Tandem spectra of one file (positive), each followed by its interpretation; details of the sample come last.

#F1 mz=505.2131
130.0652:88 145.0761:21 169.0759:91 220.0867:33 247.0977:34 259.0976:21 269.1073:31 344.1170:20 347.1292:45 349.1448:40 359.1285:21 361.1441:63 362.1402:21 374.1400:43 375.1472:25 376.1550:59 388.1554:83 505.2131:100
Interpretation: Formula candidates: C27H34N2NaO4S+, score 0.12. Low-mass fragments fit 145.0761 C9H9N2+, 130.0652 C9H8N+. Possible markers: 130.0652 (indole methylene). Retention time: 4.3 min.

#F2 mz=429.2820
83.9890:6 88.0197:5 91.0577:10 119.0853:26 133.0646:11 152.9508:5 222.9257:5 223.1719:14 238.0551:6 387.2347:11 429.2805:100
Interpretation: Mass differences fit C3H6 to 387.2347. Low-mass fragments fit 133.0646 C9H9O+, 119.0853 C9H11+. Retention time: 4.4 min.

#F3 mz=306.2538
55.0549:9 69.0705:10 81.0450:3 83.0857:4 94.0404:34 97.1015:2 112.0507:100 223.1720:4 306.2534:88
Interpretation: Formula candidates: C18H32N3O+, score 0.84. If right, neutral C18H31N3O, [M+H]+. Assuming C18H32N3O+: assigned ions: 112.0507 C4H6N3O+, 94.0404 C4H4N3+, 83.0857 C6H11+, 69.0705 C5H9+, 55.0549 C4H7+. Retention time: 4.4 min.

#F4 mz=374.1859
105.0701:91[C8H9+] 159.0915:16[C10H11N2+] 168.9189:3 186.0912:10[C12H12NO+ (C11H12N2O lost)] 188.1068:100[C12H14NO+ (C11H10N2O lost)] 374.1851:4[precursor]
Interpretation: Likely formula C23H23N3O2 ([M+H]+, ion C23H24N3O2+). Retention time: 4.5 min.

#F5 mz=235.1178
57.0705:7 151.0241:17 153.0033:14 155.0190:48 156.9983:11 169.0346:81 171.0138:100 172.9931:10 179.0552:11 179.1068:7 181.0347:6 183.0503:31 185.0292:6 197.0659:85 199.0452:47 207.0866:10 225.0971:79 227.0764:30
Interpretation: Mass differences fit C2H4 to 207.0866, C4H8 to 179.0552. Retention time: 4.6 min.

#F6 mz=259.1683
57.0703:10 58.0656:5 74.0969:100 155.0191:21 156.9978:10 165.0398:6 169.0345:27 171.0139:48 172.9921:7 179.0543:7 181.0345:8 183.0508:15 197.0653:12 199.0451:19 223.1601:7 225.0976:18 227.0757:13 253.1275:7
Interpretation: Low-mass fragments fit 74.0969 C4H12N+, 57.0703 C4H9+. Retention time: 4.7 min.

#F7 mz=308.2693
57.0706:7[C4H9+] 71.0858:3 74.0971:3 94.0404:36[C4H4N3+] 95.0479:3 112.0508:100[C4H6N3O+ (C14H28 lost)] 220.8841:6 308.2692:94[precursor]
Interpretation: Likely formula C18H33N3O ([M+H]+, ion C18H34N3O+). Retention time: 4.8 min.
Structure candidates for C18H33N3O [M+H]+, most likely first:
CCCCCCCCCCCCCCn1ccnc1C=NO (in silico), p=15%
other, p=85%

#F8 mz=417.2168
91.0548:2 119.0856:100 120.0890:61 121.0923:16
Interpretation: Formula candidates: C26H29N2O3+, score 0.84. If right, neutral C26H28N2O3, [M+H]+. Low-mass fragments fit 119.0856 C9H11+. Retention time: 4.9 min.

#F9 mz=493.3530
57.0704:13[C4H9+] 71.0858:10[C5H11+] 85.1014:5[C6H13+] 181.0759:4[C12H9N2+] 182.0845:19[C12H10N2+•] 182.0995:4 183.0911:3 195.0918:14[C13H11N2+] 209.1071:12[C14H13N2+] 219.0903:5 223.0869:3 236.1179:100[C15H14N3+] 237.0999:3 262.0979:24[C16H12N3O+] 303.3328:7 432.3364:25[C29H42N3+ (CH3NO2 lost)] 458.3146:8 476.3268:14[C30H42N3O2+ (NH3 lost)]
Interpretation: Best ion formula, uncertain: C30H45N4O2+. A better scan would help confirm this. Retention time: 4.9 min.

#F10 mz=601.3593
84.0054:4 84.0448:10[C4H6NO+] 101.0714:7[C4H9N2O+] 102.0552:11[C4H8NO2+] 136.0755:100[C8H10NO+] 188.9573:3 223.1799:7[C13H23N2O+] 264.1337:10[C13H18N3O3+] 338.2316:4
Interpretation: Best ion formula, uncertain: C32H49N4O7+. Retention time: 4.9 min.

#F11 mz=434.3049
55.0547:5[C4H7+] 57.0705:3[C4H9+] 69.0704:3[C5H9+] 105.0700:4[C8H9+] 107.0492:33[C7H7O+] 133.0650:7[C9H9O+] 148.0754:12[C9H10NO+] 159.1657:3 160.0753:5[C10H10NO+] 172.0744:4 223.0756:11[C15H11O2+] 306.2780:3 340.2629:6[C23H34NO+ (C6H6O lost)] 383.1757:3 434.3052:100[precursor]
Interpretation: Best ion formula, uncertain: C29H40NO2+. Retention time: 5.0 min.

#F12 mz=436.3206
57.0704:2[C4H9+] 105.0700:6[C8H9+] 107.0493:36[C7H7O+] 109.0765:1 133.0531:1 133.0646:6[C9H9O+] 134.0602:1[C8H8NO+] 146.0600:1[C9H8NO+] 148.0755:14[C9H10NO+] 159.0674:1 160.0756:8[C10H10NO+] 221.0138:2 223.0750:10[C15H11O2+] 225.0912:1 240.1009:2 330.2783:2 342.2784:7[C23H36NO+ (C6H6O lost)] 436.3205:100[precursor]
Interpretation: Best ion formula, uncertain: C29H42NO2+. Retention time: 5.2 min.

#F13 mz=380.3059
74.0966:6[C4H12N+] 98.1265:5 184.0866:64[C11H10N3+ (C14H28 lost)] 223.1685:8 226.0969:5 380.3058:100[precursor]
Interpretation: Best ion formula, uncertain: C25H38N3+. Retention time: 5.3 min.

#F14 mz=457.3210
51.9067:2 69.0704:5[C5H9+] 95.0858:3[C7H11+] 105.0700:12[C8H9+] 130.0651:51[C9H8N+] 133.0646:10[C9H9O+] 148.0755:8[C9H10NO+] 156.0806:3[C11H10N+] 160.0757:10[C10H10NO+] 170.0963:7[C12H12N+] 172.0756:13[C11H10NO+] 184.1112:7 228.1740:4[C16H22N+] 310.2518:13 340.2643:20[C23H34NO+ (C8H7N lost)] 387.8346:3 457.3207:100[precursor]
Interpretation: Best ion formula, uncertain: C31H41N2O+. Likely class: Indoles and derivatives. Retention time: 5.3 min.

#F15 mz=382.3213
130.0652:2 132.0806:16[C9H10N+] 134.0601:4 142.0650:6[C10H8N+] 150.0548:5 159.0916:100[C10H11N2+] 169.0762:21[C11H9N2+] 223.1712:4 252.2144:3 382.3211:50[precursor]
Interpretation: Best ion formula, uncertain: C25H40N3+. This ion alone may not settle the call. Retention time: 5.3 min.

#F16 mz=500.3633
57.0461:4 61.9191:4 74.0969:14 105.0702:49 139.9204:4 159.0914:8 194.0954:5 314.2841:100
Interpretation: Formula candidates: C33H46N3O+, score 0.48. Low-mass fragments fit 159.0914 C10H11N2+, 105.0702 C8H9+, 74.0969 C4H12N+. Retention time: 5.3 min.

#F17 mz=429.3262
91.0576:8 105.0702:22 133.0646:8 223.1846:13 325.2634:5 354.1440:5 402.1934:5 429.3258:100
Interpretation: Low-mass fragments fit 133.0646 C9H9O+, 105.0702 C8H9+. Retention time: 5.3 min.

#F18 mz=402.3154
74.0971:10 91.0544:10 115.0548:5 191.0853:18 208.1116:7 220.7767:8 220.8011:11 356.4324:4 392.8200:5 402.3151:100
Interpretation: Low-mass fragments fit 115.0548 C9H7+, 91.0544 C7H7+. Possible markers: 91.0544 (benzyl or tropylium). Retention time: 5.4 min.

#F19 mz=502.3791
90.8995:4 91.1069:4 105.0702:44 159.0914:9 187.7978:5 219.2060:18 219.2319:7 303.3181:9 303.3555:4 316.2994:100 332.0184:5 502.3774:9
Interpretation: Formula candidates: C33H48N3O+, score 0.23. Low-mass fragments fit 159.0914 C10H11N2+, 105.0702 C8H9+. Retention time: 5.5 min.

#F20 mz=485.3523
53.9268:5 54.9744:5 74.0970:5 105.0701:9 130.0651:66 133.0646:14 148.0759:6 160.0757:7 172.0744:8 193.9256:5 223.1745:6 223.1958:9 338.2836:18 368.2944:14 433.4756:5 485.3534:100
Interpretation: Formula candidates: C33H45N2O+, score 0.71. If right, neutral C33H44N2O, [M+H]+. Assuming C33H45N2O+: peaks explained: 368.2944 C25H38NO+, 338.2836 C24H36N+, 160.0757 C10H10NO+, 148.0759 C9H10NO+, 133.0646 C9H9O+, 130.0651 C9H8N+, 105.0701 C8H9+, 74.0970 C4H12N+. Retention time: 5.5 min.

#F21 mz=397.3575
70.0655:7[C4H8N+] 81.0576:4 101.8510:5 105.0703:24[C8H9+] 182.1910:13[C12H24N+] 191.1801:4[C14H23+] 223.1792:8 223.2000:6 226.9975:4 278.8489:4 361.3716:5 397.3594:100[precursor]
Interpretation: Best ion formula, uncertain: C27H45N2+. Retention time: 5.5 min.

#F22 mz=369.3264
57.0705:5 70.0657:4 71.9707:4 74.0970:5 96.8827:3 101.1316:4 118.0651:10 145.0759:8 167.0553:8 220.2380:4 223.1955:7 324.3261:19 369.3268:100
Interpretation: Low-mass fragments fit 145.0759 C9H9N2+, 118.0651 C8H8N+, 70.0657 C4H8N+. Possible markers: 70.0657 (proline immonium). Retention time: 5.5 min.

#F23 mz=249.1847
57.0705:43[C4H9+ from *C(C)(C)C] 125.0905:4 133.0649:3 137.0598:17[C8H9O2+ (C8H16 lost)] 161.0963:3 193.1021:4 193.1222:100[C12H17O2+ from *c1cc(C(C)=O)cc(C(C)(C)C)c1O] 220.9631:4 220.9877:5 226.0441:5 249.1847:95[precursor]
Interpretation: Likely 3',5'-Bis(tert-butyl)-4'-hydroxyacetophenone, CC(=O)c1cc(C(C)(C)C)c(O)c(C(C)(C)C)c1 (C16H24O2, [M+H]+). Retention time: 5.5 min.
Structure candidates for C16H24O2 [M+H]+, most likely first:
3',5'-Bis(tert-butyl)-4'-hydroxyacetophenone, CC(=O)c1cc(C(C)(C)C)c(O)c(C(C)(C)C)c1, p=75%
1-(3,5-ditert-butyl-2-hydroxyphenyl)ethanone, CC(=O)c1cc(C(C)(C)C)cc(C(C)(C)C)c1O, p=3%
7-tert-butyl-2,2,8-trimethyl-3,4-dihydrochromen-6-ol, Cc1c2c(cc(O)c1C(C)(C)C)CCC(C)(C)O2, p=3%
other, p=19%

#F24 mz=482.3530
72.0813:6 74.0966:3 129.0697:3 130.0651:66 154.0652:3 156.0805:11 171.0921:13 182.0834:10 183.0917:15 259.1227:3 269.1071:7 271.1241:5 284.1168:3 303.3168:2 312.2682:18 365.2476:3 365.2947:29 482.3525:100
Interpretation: Formula candidates: C33H44N3+, score 0.08. Low-mass fragments fit 171.0921 C11H11N2+, 156.0805 C11H10N+, 130.0651 C9H8N+, 72.0813 C4H10N+. Possible markers: 130.0651 (indole methylene). Retention time: 5.5 min.

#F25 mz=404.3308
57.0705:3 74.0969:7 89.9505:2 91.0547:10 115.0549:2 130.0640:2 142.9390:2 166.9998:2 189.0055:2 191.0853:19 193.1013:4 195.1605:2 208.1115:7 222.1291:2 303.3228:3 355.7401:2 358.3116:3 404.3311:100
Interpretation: Formula candidates: C29H42N+, score 0.60. Assuming C29H42N+: fragment formulas: 208.1115 C15H14N+, 193.1013 C15H13+, 191.0853 C15H11+, 115.0549 C9H7+, 91.0547 C7H7+, 74.0969 C4H12N+, 57.0705 C4H9+. Retention time: 5.6 min.

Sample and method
Organism: Pseudomonas donghuensis
MS platform: Q Exactive HF
This injection: strain: SVBP6; genotype: wild type
Dataset: Pseudomonas donghuensis - fungistatic metabolite - Kinetic profile
Tags: Natural compounds, rhizobacteria, Membrane protein
